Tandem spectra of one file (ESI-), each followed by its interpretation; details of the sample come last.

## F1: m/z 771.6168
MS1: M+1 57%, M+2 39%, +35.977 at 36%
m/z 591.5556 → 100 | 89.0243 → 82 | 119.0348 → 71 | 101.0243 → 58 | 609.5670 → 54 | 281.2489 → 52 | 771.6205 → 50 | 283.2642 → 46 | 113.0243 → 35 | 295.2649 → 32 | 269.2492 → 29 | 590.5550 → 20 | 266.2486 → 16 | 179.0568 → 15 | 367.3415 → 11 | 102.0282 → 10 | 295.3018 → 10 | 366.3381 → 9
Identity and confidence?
Tentative composition C44H84NO9-. The selected precursor is its M+1 isotope peak. tR 919 s. Energy setting: 30.

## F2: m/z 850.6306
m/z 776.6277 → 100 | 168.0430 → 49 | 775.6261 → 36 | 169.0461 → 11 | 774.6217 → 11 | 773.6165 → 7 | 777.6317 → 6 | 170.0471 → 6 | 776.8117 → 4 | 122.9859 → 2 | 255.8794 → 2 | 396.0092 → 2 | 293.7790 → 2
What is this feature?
Tentative composition C49H89NO8P-. Another ion of the same compound would help confirm this. The spectrum may be mixed. tR 921 s. Energy setting: 30.

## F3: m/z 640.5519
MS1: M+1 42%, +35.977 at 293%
m/z 580.5322 → 100 (C36H70NO4- (C2H4O2 lost)) | 173.0247 → 24 | 94.9965 → 21 | 273.8063 → 15 | 109.9257 → 15 | 345.8387 → 15
Identity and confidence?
Likely the lipid Cer 36:1;O3 (C36H71NO4, [M+CH3COO]-). tR 900 s. Energy setting: 30.

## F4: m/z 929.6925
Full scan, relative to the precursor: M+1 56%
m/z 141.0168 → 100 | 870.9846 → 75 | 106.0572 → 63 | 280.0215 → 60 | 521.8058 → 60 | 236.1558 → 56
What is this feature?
The ion is C49H99N2NaO10P-. Another ion of the same compound would help confirm this. tR 1027 s. Energy setting: 30.

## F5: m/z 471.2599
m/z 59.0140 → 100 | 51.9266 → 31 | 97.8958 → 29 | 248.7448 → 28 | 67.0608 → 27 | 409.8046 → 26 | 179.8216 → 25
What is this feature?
Tentative composition C24H39O9-. Another ion of the same compound would help confirm this. Much of the strong signal is not assigned to this ion. The spectrum may be mixed. tR 889 s. Energy setting: 30.

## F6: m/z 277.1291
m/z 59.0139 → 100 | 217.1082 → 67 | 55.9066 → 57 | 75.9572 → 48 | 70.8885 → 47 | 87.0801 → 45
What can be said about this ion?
The ion is C12H21O7-. This scan alone may not settle the call. The spectrum may be mixed. tR 866 s. Energy setting: 30.

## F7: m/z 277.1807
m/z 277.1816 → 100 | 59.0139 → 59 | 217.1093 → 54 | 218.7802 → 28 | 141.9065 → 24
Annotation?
Tentative composition C17H25O3-. The spectrum may be mixed. tR 767 s. Energy setting: 30.

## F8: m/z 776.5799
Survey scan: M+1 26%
m/z 269.2490 → 100 (C17H33O2-) | 124.8654 → 12 | 172.1858 → 10
Identity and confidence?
Ion C42H83NO9P-, likely [M-H]- of C42H84NO9P; structure open. Class: Glycerophospholipids. tR 930 s. Energy setting: 30.

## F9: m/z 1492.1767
m/z 241.2178 → 100 (C15H29O2-) | 851.9993 → 40 | 187.7776 → 35
What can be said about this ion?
Tentatively the lipid PE-Cer 39:1;O3 (C41H83N2O7P, [2M-H]-). Another ion of the same compound would help confirm this. tR 936 s. Energy setting: 30.

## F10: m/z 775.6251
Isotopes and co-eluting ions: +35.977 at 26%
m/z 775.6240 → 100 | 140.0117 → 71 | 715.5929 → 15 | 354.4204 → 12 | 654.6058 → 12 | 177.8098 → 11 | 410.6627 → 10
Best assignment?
Tentatively the lipid PE-Cer 41:1;O3 (C43H87N2O7P, [M-H]-). The selected precursor is its M+2 isotope peak. tR 1026 s. Energy setting: 30.

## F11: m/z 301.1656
m/z 59.0137 → 100 (C2H3O2-) | 301.1664 → 30 (C15H25O6- precursor) | 99.0452 → 29 (C5H7O2-) | 102.1125 → 23 | 113.0606 → 22 (C6H9O2-) | 131.8711 → 19 | 165.0074 → 19 | 110.1140 → 19 | 144.9078 → 18 | 169.0847 → 17
Identity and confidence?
Tentative composition C15H25O6-. The spectrum may be mixed. tR 778 s. Energy setting: 30.

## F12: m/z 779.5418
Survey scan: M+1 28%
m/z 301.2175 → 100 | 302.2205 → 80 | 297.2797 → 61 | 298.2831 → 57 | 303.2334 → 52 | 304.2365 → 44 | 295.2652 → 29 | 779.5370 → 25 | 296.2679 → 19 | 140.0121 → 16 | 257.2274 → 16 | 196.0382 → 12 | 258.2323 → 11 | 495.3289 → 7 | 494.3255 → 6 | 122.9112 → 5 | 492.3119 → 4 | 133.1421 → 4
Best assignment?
Tentative composition C44H77NO8P-. tR 806 s. Energy setting: 30.

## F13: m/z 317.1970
m/z 59.0137 → 100 (C2H3O2-) | 99.0453 → 78 (C5H7O2-) | 87.0089 → 39 (C3H3O3-) | 317.2010 → 31 | 235.9747 → 27 | 61.9664 → 16 | 82.1024 → 15
Best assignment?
Tentative composition C16H29O6-. The spectrum may be mixed. tR 1026 s. Energy setting: 30.

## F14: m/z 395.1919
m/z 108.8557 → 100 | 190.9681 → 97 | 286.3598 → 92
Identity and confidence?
Tentative composition C17H31O10-. Another ion of the same compound would help confirm this. The spectrum may be mixed. tR 997 s. Energy setting: 30.

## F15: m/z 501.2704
m/z 59.0139 → 100 (C2H3O2-) | 113.0606 → 38 (C6H9O2-) | 108.0578 → 30 (C7H8O-•) | 299.8191 → 29 | 144.1381 → 28 | 294.9263 → 28
Which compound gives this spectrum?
Tentative composition C25H41O10-. Another ion of the same compound would help confirm this. The spectrum may be mixed. tR 787 s. Energy setting: 30.

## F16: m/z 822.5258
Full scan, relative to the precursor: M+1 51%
m/z 277.2168 → 100 (C18H29O2-) | 283.2645 → 37 (C18H35O2-) | 740.5239 → 24 (C41H75NO8P- (C2H3NaO2 lost)) | 281.2490 → 19 (C18H33O2-) | 86.9666 → 10 | 653.3010 → 10 | 477.3685 → 9 | 747.0792 → 9 | 132.1295 → 8 | 409.7449 → 8 | 398.1191 → 8
What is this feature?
Tentative composition C43H78NNaO10P-. Another ion of the same compound would help confirm this. tR 803 s. Energy setting: 30.

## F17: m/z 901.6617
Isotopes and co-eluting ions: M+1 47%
m/z 281.2482 → 100 (C18H33O2-) | 121.0273 → 18 (C5H6NaO2-) | 295.0405 → 17 | 118.8957 → 17 | 204.2436 → 16
Best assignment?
Tentative composition C47H95N2NaO10P-. Another ion of the same compound would help confirm this. tR 949 s. Energy setting: 30.

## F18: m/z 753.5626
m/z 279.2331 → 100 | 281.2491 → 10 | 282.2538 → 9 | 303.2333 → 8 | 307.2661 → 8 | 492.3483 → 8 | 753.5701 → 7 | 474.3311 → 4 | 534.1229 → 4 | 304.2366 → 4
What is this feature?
Likely the lipid PE O-38:4 (C43H80NO7P, [M-H]-). The selected precursor is its M+1 isotope peak. tR 940 s. Energy setting: 30.

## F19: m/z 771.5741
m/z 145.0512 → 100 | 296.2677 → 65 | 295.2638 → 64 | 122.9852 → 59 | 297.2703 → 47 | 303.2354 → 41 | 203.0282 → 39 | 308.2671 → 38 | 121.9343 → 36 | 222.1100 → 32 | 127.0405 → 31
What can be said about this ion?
The ion is C43H81NO8P-. The selected precursor is its M+1 isotope peak. tR 960 s. Energy setting: 30.

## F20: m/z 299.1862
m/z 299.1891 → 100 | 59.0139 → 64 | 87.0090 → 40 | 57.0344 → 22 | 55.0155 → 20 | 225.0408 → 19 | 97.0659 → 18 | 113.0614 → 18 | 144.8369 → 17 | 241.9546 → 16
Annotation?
Formula candidates: C16H27O5-, score 0.78. If C16H27O5-: main product ions: 113.0614 C6H9O2-, 97.0659 C6H9O-, 87.0090 C3H3O3-, 59.0139 C2H3O2-, 57.0344 C3H5O-. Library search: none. The spectrum may be mixed. tR 881 s. Energy setting: 30.

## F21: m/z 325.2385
m/z 325.2379 → 100 (C19H33O4- precursor) | 281.2116 → 50 (C17H29O3- (C2H4O lost)) | 187.8944 → 45
Which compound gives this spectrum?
Tentative composition C19H33O4-. Another ion of the same compound would help confirm this. The spectrum may be mixed. tR 1010 s. Energy setting: 30.

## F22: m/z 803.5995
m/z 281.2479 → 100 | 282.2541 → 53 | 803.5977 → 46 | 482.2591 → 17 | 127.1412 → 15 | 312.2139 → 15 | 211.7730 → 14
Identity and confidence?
Tentative composition C44H85NO9P-. The selected precursor is its M+1 isotope peak. tR 948 s. Energy setting: 30.

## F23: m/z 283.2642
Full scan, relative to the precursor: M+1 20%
m/z 283.2643 → 100 (C18H35O2- precursor) | 83.0502 → 1 (C5H7O-) | 57.0346 → 1 (C3H5O-) | 99.0450 → 1 (C5H7O2-) | 59.0138 → 1 (C2H3O2-)
Identity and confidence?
Ion C18H35O2-, likely [M-H]- of C18H36O2; structure open. tR 767 s. Energy setting: 30.

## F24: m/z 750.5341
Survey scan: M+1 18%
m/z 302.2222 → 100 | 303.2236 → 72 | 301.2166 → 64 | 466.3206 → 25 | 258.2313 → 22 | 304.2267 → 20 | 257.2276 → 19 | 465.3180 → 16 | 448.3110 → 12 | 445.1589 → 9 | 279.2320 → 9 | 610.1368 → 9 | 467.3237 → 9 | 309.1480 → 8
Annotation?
Tentative composition C43H75NO7P-. The selected precursor is its M+2 isotope peak. tR 827 s. Energy setting: 30.

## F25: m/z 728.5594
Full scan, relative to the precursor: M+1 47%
m/z 281.2487 → 100 (C18H33O2-) | 466.3304 → 9 (C23H49NO6P-) | 282.2520 → 7 | 448.3196 → 4 (C23H47NO5P-) | 269.2487 → 4
What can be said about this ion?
Ion C41H79NO7P-, likely [M-H]- of C41H80NO7P; structure open. Class: Glycerophospholipids. tR 1005 s. Energy setting: 30.

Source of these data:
Sample origin: Caenorhabditis elegans
Mass spectrometer: Thermo Orbitrap ID-X Tribrid
This injection: material: whole worms (day 1 adults); method: negative mode lipidomics, C18; time: day 1 adult; medium: NGM plates with OP50, 51 mM NaCl; genotype: osm-8(dr170) ptr-23(dr180) double mutant; sample source: C.Elegans tissue
Title: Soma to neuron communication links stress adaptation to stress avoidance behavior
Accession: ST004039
